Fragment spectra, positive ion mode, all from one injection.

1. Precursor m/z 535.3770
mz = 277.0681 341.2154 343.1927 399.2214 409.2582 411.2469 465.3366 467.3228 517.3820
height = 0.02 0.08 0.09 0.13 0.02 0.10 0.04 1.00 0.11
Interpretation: Ion formula probably C35H51O4+. A better scan would help confirm this. Some main peaks are unassigned, so the spectrum may be mixed. Retention time: 11.4 min.

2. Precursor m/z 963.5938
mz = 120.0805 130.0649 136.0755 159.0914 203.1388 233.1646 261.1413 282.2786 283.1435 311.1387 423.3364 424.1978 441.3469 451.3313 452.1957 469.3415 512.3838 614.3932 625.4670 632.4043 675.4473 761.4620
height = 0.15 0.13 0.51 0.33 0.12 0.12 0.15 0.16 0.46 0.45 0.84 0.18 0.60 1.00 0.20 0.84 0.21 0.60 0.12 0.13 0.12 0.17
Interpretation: Small ions: 159.0914 C10H11N2+, 136.0755 C8H10NO+, 130.0649 C9H8N+, 120.0805 C8H10N+. Retention time: 11.5 min.

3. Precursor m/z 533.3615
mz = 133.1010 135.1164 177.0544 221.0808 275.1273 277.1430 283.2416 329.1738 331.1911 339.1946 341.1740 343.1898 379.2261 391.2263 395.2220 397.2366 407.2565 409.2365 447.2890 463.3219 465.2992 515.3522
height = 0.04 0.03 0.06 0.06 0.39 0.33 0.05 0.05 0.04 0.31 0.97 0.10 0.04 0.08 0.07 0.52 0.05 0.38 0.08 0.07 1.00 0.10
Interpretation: Ion formula probably C35H49O4+. Confidence 0.87. Retention time: 11.5 min.
Peaks: 177.0544 C10H9O3+; 221.0808 C12H13O4+; 275.1273 C16H19O4+; 277.1430 C16H21O4+; 283.2416 C21H31+; 329.1738 C20H25O4+; 339.1946 C22H27O3+ (C13H22O lost); 341.1740 C21H25O4+ (C14H24 lost); 343.1898 C21H27O4+ (C14H22 lost); 379.2261 C25H31O3+ (C10H18O lost); 391.2263 C26H31O3+ (C9H18O lost); 395.2220 C25H31O4+ (C10H18 lost); 397.2366 C25H33O4+ (C10H16 lost); 407.2565 C27H35O3+ (C8H14O lost); 409.2365 C26H33O4+ (C9H16 lost); 447.2890 C30H39O3+ (C5H10O lost); 465.2992 C30H41O4+ (C5H8 lost); 515.3522 C35H47O3+ (H2O lost)

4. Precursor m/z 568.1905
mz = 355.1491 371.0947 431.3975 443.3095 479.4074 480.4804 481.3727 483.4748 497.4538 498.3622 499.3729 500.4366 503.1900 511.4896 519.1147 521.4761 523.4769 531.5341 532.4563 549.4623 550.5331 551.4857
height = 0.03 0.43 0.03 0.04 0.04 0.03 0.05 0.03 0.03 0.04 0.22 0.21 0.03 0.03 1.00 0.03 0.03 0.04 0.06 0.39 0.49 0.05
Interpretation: Likely siloxane background ion. A better scan would help confirm this. Confidence 0.93. Retention time: 11.3 min.

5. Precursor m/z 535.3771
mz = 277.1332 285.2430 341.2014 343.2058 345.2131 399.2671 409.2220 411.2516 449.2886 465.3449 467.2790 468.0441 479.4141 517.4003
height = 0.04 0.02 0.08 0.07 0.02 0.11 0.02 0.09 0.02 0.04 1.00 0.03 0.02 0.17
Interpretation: Ion formula probably C35H51O4+. A better scan would help confirm this. Some main peaks are unassigned, so the spectrum may be mixed. Retention time: 11.5 min.

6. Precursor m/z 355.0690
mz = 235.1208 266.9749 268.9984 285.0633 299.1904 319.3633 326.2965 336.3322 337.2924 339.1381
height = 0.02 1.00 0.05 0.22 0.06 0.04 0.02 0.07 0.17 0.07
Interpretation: Likely inorganic or metal-containing ion. A better scan would help confirm this. Confidence 0.78. Retention time: 11.4 min.

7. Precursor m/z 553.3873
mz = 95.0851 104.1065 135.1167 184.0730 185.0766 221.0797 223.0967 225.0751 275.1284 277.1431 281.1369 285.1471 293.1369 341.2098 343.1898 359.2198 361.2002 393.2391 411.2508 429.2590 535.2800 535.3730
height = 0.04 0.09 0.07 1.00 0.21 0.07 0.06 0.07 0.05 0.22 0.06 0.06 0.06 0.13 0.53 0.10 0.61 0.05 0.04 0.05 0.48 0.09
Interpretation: Small ions: 135.1167 C10H15+, 104.1065 C5H14NO+. Retention time: 11.5 min.

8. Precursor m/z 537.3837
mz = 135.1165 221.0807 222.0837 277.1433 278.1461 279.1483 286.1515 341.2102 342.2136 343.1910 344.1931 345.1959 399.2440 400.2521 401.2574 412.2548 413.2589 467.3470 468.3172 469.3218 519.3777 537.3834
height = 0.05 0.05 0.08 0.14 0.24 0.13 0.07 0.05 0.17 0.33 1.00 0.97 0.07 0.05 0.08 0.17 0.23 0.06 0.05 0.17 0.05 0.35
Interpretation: Ion formula probably C35H51O4+. What was isolated is the M+2 isotope of that ion. Retention time: 11.2 min.

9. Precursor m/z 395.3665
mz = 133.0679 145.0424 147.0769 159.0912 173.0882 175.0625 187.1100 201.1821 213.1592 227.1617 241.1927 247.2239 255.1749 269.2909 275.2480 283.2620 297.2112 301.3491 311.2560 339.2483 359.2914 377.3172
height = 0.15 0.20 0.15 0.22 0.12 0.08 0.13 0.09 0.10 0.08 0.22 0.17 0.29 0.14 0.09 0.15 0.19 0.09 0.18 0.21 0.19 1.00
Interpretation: Ion formula probably C29H47+. A better scan would help confirm this. Some main peaks are unassigned, so the spectrum may be mixed. Retention time: 11.2 min.

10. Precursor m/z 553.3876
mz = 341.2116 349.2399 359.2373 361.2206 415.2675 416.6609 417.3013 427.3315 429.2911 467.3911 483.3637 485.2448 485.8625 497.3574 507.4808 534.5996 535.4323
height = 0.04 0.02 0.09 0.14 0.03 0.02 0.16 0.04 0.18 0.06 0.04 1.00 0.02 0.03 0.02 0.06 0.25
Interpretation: Ion formula C35H53O5+; adduct and structure open. A better scan would help confirm this. Some main peaks are unassigned, so the spectrum may be mixed. Retention time: 11.2 min.

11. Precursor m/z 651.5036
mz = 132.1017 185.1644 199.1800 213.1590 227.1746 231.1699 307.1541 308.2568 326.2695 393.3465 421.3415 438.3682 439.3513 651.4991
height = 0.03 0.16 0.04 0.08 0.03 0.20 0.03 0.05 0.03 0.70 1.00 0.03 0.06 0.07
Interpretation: Ion formula probably C36H67N4O6+. Confidence 0.64. Retention time: 11.4 min.
Peaks: 185.1644 C10H21N2O+; 199.1800 C11H23N2O+; 213.1590 C11H21N2O2+; 231.1699 C11H23N2O3+; 308.2568 C19H34NO2+; 393.3465 C24H45N2O2+; 421.3415 C25H45N2O3+; 439.3513 C25H47N2O4+; 651.4991 precursor

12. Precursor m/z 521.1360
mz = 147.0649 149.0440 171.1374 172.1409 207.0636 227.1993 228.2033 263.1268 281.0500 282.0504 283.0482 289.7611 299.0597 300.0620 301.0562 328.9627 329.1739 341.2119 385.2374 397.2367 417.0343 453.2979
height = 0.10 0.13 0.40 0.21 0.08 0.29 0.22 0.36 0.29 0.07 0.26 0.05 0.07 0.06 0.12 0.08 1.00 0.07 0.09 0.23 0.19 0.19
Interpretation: Small ions: 171.1374 C10H19O2+, 149.0440 C5H9O5+, 147.0649 C6H11O4+. Retention time: 11.4 min.

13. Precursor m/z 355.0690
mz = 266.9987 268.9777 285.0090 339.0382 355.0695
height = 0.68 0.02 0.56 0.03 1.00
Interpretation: Likely siloxane background ion. Confidence 0.95. Retention time: 11.4 min.

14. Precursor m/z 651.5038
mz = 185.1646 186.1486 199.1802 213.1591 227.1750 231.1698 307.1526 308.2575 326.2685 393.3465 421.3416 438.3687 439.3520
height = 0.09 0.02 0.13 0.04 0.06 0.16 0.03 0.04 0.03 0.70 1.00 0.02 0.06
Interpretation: Ion formula probably C36H67N4O6+. Confidence 0.64. Retention time: 11.2 min.
Peaks: 185.1646 C10H21N2O+; 199.1802 C11H23N2O+; 213.1591 C11H21N2O2+; 227.1750 C12H23N2O2+; 231.1698 C11H23N2O3+; 308.2575 C19H34NO2+; 393.3465 C24H45N2O2+; 421.3416 C25H45N2O3+; 439.3520 C25H47N2O4+

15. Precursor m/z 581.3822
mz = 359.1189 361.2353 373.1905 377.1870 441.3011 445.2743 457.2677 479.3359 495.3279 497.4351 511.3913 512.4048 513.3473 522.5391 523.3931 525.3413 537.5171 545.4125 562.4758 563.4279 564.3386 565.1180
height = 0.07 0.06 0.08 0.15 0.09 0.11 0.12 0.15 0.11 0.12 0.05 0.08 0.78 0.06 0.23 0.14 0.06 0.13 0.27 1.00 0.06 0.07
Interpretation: Ion formula probably C36H53O6+. A better scan would help confirm this. Some main peaks are unassigned, so the spectrum may be mixed. Retention time: 11.3 min.

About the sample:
Source given for the study: soil microbial community
Mass spectrometer: LTQ Orbitrap Velos Pro
Study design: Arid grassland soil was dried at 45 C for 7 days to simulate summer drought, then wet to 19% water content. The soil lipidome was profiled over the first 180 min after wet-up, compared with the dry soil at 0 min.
Sample metadata: method: LC-MS/MS positive mode, reversed-phase lipidomics; material: arid grassland soil; treatment: rewetting with water to 19% gravimetric water; time: 20 min after wet-up
Study: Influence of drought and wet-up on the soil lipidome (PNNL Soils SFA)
Tags: soil lipidomics, drought, wet-up
